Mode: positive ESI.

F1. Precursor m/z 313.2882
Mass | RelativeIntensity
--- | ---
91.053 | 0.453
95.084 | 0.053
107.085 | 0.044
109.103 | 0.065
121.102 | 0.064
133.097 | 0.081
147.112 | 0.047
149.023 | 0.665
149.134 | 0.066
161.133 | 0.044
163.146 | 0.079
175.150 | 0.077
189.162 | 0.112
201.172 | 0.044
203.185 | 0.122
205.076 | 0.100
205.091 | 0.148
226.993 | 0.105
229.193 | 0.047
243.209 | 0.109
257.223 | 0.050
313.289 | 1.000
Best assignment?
Small ions: 161.133 C12H17+, 121.102 C9H13+. tR 10.7 min.

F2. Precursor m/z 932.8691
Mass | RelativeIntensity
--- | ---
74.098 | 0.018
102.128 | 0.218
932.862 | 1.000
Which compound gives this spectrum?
Ion formula probably C59H114NO6+. tR 10.4 min.

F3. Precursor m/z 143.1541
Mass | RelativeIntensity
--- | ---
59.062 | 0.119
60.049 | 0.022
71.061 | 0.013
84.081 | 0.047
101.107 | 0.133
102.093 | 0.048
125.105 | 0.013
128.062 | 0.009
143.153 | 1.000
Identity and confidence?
Ion C8H19N2+, likely [M+H]+ of C8H18N2; structure open. tR 11.5 min.

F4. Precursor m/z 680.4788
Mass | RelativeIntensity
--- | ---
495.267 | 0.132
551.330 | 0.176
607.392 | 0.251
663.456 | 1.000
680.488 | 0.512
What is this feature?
Tentative formulas, best first: C42H67NO4P+ (93% of fragment height). tR 12.3 min.

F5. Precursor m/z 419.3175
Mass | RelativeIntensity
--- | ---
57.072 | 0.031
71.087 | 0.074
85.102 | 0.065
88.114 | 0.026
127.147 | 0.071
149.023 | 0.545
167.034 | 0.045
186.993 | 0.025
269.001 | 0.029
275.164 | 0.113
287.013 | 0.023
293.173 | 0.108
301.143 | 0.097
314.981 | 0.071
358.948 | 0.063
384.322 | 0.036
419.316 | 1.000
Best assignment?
Small ions: 85.102 C6H13+. Tentative formulas, best first: C26H43O4+ (39% of fragment height). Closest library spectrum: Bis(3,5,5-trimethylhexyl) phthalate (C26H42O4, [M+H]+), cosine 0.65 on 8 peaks; too weak to name it. tR 12.4 min.

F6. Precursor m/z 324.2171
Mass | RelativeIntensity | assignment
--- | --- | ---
86.099 | 0.042 | 
102.124 | 0.035 | 
149.024 | 0.665 | C8H5O3+
205.083 | 0.234 | 
279.159 | 0.522 | C16H23O4+ (loss of C2H7N)
279.185 | 0.032 | 
307.244 | 0.027 | 
324.215 | 1.000 | C18H30NO4+ precursor
Which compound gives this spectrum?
Ion formula probably C18H30NO4+. This spectrum alone may not be enough to confirm it. tR 11.3 min.
Chance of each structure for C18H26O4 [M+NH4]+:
0.24 Dipentyl phthalate, CCCCCOC(=O)c1ccccc1C(=O)OCCCCC
0.76 none of these

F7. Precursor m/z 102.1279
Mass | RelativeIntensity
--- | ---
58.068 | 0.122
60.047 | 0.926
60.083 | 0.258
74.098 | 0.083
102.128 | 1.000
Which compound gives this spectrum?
Ion formula probably C6H16N+. Some main peaks are unassigned, so the spectrum may be mixed. tR 11.5 min.

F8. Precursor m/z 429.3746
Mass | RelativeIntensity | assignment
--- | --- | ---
137.095 | 0.008 | 
149.094 | 0.011 | 
163.110 | 0.030 | 
165.090 | 0.170 | C10H13O2+
177.091 | 0.013 | C11H13O2+
187.114 | 0.009 | 
189.131 | 0.007 | 
191.104 | 0.018 | 
201.127 | 0.008 | C14H17O+
205.122 | 0.028 | C13H17O2+
219.138 | 0.016 | C14H19O2+
233.153 | 0.008 | C15H21O2+
247.168 | 0.008 | C16H23O2+
303.237 | 0.007 | 
331.268 | 0.007 | 
347.003 | 0.007 | 
371.160 | 0.009 | 
401.331 | 0.010 | 
401.350 | 0.008 | 
411.356 | 0.013 | 
429.371 | 1.000 | C29H49O2+ precursor
Which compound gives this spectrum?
Ion formula C29H49O2+; adduct and structure open. This scan alone may not settle the call. tR 11.7 min.

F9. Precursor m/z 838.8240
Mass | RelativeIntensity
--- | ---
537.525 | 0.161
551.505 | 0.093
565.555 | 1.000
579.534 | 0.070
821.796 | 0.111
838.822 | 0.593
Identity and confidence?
Mass differences fit NH3 to 821.796. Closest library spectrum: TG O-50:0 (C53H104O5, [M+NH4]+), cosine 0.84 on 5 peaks; too weak to name it. tR 11.2 min.

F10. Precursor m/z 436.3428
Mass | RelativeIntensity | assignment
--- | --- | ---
113.133 | 0.023 | C8H17+
149.023 | 0.473 | C8H5O3+
167.033 | 0.095 | C8H7O4+
217.045 | 0.023 | 
261.042 | 0.062 | 
261.149 | 0.049 | 
279.157 | 0.096 | 
377.127 | 0.115 | 
391.284 | 0.564 | C24H39O4+ (loss of C2H7N)
395.103 | 0.030 | 
419.319 | 0.057 | 
436.343 | 1.000 | C26H46NO4+ precursor
Annotation?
Ion formula probably C26H46NO4+. Another ion of the same compound would help confirm this. tR 11.9 min.

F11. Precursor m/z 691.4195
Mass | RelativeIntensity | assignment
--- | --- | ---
301.141 | 0.315 | C16H22NaO4+
413.267 | 1.000 | 
691.417 | 0.402 | C40H60NaO8+ precursor
What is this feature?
Ion formula probably C40H60NaO8+. tR 12.3 min.

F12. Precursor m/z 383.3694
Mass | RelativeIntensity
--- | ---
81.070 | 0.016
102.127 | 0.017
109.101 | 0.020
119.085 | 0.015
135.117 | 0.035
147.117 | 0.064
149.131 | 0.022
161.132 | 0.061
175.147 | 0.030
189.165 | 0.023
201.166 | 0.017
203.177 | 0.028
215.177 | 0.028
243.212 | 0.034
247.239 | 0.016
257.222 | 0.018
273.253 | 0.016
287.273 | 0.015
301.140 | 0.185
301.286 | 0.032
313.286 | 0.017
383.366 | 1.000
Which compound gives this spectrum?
Small ions: 161.132 C12H17+, 147.117 C11H15+, 135.117 C10H15+, 119.085 C9H11+, 109.101 C8H13+, 102.127 C6H16N+, 81.070 C6H9+. tR 10.9 min.

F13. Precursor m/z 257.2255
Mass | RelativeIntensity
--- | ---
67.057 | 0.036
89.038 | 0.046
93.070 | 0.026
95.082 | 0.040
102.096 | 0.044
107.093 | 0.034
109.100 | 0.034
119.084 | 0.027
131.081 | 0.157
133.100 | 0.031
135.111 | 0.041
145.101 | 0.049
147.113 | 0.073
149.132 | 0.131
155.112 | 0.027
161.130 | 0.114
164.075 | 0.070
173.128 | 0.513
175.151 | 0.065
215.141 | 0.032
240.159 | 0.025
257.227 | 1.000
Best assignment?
Ion formula probably C19H29+. This scan alone may not settle the call. tR 11.0 min.

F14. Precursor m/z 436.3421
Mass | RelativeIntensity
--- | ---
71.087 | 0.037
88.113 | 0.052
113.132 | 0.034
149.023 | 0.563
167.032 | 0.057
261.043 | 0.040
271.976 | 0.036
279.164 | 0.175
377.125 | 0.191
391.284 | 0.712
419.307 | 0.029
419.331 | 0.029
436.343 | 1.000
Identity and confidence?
Mass differences fit C2H7N to 391.284. Small ions: 88.113 C5H14N+. tR 11.3 min.

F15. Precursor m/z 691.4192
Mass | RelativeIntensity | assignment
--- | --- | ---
301.141 | 0.319 | C16H22NaO4+
413.267 | 1.000 | 
691.416 | 0.407 | C40H60NaO8+ precursor
Identity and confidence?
Ion formula probably C40H60NaO8+. tR 11.8 min.

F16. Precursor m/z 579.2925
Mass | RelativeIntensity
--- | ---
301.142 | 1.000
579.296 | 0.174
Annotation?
Ion formula probably C32H44NaO8+. tR 11.1 min.

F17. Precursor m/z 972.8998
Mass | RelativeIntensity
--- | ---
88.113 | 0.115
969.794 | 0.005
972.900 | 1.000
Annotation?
Ion formula probably C62H118NO6+. This scan alone may not settle the call. tR 10.7 min.

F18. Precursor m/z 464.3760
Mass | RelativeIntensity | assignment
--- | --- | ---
74.097 | 0.600 | C4H12N+
88.113 | 0.039 | 
341.019 | 0.031 | 
343.011 | 0.037 | 
429.075 | 0.024 | 
429.097 | 0.029 | 
431.092 | 0.033 | 
447.119 | 0.071 | 
447.345 | 0.033 | C28H47O4+ (loss of NH3)
464.375 | 1.000 | C28H50NO4+ precursor
Annotation?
Ion formula probably C28H50NO4+. This scan alone may not settle the call. tR 11.8 min.

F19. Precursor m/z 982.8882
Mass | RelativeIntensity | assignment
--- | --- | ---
88.112 | 0.009 | 
102.128 | 0.198 | 
603.540 | 0.010 | 
848.773 | 0.085 | C53H102NO6+
922.631 | 0.009 | 
965.721 | 0.013 | 
982.877 | 1.000 | C63H116NO6+ precursor
Identity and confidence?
Ion formula probably C63H116NO6+. tR 10.3 min.

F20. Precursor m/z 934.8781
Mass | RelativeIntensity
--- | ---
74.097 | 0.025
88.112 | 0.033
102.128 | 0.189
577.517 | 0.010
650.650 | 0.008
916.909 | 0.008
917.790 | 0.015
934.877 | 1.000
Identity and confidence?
Ion formula probably C59H114NO6+. What was isolated is the M+2 isotope of that ion. tR 10.6 min.

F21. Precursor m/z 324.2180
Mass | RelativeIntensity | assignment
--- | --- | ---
149.023 | 0.638 | C8H5O3+
205.085 | 0.269 | 
279.159 | 0.606 | C16H23O4+ (loss of C2H7N)
324.218 | 1.000 | C18H30NO4+ precursor
Best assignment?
Ion formula probably C18H30NO4+. This spectrum alone may not be enough to confirm it. tR 12.1 min.
Chance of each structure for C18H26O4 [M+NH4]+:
0.28 Dipentyl phthalate, CCCCCOC(=O)c1ccccc1C(=O)OCCCCC
0.72 none of these

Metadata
Organism: Homo sapiens
Method: positive mode QTOF
Time: baseline
Treatment: subcutaneous leptin
Clinical group: fatty liver disease (NAFLD)
Material: serum
Dataset: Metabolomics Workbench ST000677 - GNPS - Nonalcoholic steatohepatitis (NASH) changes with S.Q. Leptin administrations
Keywords: Metabolomics Workbench, ST000677, MS analysis
